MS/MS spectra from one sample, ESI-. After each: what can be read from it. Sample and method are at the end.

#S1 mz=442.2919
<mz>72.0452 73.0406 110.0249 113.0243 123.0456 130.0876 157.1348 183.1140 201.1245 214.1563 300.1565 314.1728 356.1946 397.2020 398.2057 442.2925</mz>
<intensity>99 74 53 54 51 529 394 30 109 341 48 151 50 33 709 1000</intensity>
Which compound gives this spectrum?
C22H40N3O6-; most likely C22H41N3O6 as [M-H]-. No structure assigned. Confidence 0.75.

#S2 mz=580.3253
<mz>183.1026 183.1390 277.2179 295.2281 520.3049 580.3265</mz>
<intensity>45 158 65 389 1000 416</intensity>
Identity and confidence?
Mass differences fit C2H4O2 to 520.3049. A weak lead: LPC 18:2;O, C26H50NO8P, [M+HCOO]-. Confidence 0.80.

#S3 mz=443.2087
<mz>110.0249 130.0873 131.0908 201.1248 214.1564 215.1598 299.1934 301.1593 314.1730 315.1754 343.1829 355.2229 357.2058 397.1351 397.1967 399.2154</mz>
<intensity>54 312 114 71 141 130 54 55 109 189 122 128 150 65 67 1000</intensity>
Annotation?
Low-mass fragments fit 130.0873 C6H12NO2-, 110.0249 C5H4NO2-. No formula scored well. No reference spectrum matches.

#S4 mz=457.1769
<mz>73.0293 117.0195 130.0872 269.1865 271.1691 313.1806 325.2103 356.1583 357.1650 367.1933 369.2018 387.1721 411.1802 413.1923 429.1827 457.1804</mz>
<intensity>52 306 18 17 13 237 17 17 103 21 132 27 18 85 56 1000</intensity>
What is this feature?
Mass differences fit CO to 429.1827. Low-mass fragments fit 130.0872 C6H12NO2-, 117.0195 C4H5O4-, 73.0293 C3H5O2-. No formula scored well. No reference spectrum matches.

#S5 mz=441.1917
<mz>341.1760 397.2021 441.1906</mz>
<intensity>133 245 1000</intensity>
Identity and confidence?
Mass differences fit CO2 to 397.2021. Composition C25H29O7-; not identified further. A better scan would help confirm this. Confidence 0.98.

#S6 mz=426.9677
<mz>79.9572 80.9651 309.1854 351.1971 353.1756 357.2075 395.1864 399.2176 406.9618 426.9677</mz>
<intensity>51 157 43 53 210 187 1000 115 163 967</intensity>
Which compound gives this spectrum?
Likely inorganic or metal-containing ion. A better scan would help confirm this. Confidence 0.78.

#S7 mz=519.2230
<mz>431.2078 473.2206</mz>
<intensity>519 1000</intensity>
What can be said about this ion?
Best ion formula, uncertain: C27H35O10-.

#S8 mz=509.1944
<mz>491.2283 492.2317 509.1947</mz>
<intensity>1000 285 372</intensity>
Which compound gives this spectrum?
Composition C26H34ClO8-; not identified further. A better scan would help confirm this. Some main peaks are unassigned, so the spectrum may be mixed.

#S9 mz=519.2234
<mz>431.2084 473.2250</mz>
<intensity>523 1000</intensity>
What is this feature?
Best ion formula, uncertain: C27H35O10-.

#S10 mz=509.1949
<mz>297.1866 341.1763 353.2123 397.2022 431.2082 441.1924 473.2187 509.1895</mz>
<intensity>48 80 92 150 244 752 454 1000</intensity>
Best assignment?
Mass differences fit HCl to 473.2187. Tentative formulas, best first: C26H34ClO8- (score 0.12, explains 100%). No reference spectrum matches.

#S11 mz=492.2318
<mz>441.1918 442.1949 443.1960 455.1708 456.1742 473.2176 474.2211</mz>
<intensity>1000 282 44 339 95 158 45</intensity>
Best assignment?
C26H35O9-; most likely C26H36O9 as [M-H]-. No structure assigned. The selected precursor is its M+1 isotope peak. Confidence 0.81.

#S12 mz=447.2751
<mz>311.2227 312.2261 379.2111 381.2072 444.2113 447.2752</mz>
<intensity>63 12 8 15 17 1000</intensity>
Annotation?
C26H39O6-; most likely C26H40O6 as [M-H]-. No structure assigned. Confidence 0.77.

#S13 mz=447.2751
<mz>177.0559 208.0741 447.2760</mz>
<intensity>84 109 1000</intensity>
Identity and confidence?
Composition C26H39O6-; not identified further. Confidence 0.98.
Candidates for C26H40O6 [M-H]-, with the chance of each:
  COC(=O)C1=C(C)C(C)(CC=C(C)CCC=C(C)CCC(O)C(C)(C)O)C(=O)C(C)=C1O, p=17%
  something else, p=83%

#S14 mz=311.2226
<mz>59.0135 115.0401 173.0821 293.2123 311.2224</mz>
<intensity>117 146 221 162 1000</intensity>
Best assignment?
Mass differences fit H2O to 293.2123. Likely the lipid FA 18:2;O2 (C18H32O4, [M-H]-). Confidence 0.70.

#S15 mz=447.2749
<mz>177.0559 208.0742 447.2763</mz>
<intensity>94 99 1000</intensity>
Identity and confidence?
Composition C26H39O6-; not identified further. Confidence 0.98.
Candidates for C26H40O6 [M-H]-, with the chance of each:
  COC(=O)C1=C(C)C(C)(CC=C(C)CCC=C(C)CCC(O)C(C)(C)O)C(=O)C(C)=C1O, p=17%
  something else, p=83%

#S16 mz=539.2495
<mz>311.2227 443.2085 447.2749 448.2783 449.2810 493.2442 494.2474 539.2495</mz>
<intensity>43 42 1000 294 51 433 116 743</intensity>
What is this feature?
Mass differences fit CH2O2 to 493.2442. Best ion formula, uncertain: C27H39O11-. Confidence 0.64.

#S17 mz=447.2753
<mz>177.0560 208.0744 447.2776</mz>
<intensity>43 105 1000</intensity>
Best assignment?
Composition C26H39O6-; not identified further. Confidence 0.98.
Candidates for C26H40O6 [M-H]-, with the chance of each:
  COC(=O)C1=C(C)C(C)(CC=C(C)CCC=C(C)CCC(O)C(C)(C)O)C(=O)C(C)=C1O, p=17%
  something else, p=83%

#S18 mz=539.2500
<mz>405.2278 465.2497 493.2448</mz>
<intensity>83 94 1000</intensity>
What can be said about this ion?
Mass differences fit CH2O2 to 493.2448. Composition C27H39O11-; not identified further. Confidence 1.00.

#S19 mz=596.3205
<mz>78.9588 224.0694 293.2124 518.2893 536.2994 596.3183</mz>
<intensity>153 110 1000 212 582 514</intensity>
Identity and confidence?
Mass differences fit C2H4O2 to 536.2994. A weak lead: LPC 18:2;O2, C26H50NO9P, [M+HCOO]-. Confidence 0.51.

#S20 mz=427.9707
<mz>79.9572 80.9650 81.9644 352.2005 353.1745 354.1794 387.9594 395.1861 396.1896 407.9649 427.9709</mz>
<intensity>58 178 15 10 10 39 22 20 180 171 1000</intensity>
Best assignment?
Likely inorganic or metal-containing ion. Confidence 0.80.

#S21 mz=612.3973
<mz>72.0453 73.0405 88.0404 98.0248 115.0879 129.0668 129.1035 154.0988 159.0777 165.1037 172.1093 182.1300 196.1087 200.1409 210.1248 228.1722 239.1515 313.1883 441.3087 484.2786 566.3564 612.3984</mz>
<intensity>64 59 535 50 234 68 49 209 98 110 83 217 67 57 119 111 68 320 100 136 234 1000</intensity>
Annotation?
Mass differences fit C2H6O to 566.3564. C30H54N5O8-; most likely C30H55N5O8 as [M-H]-. No structure assigned. Confidence 0.79.

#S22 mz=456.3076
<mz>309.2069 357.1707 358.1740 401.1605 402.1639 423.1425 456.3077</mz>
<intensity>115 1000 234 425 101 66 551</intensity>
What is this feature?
Composition C23H42N3O6-; not identified further. A better scan would help confirm this. Some main peaks are unassigned, so the spectrum may be mixed.
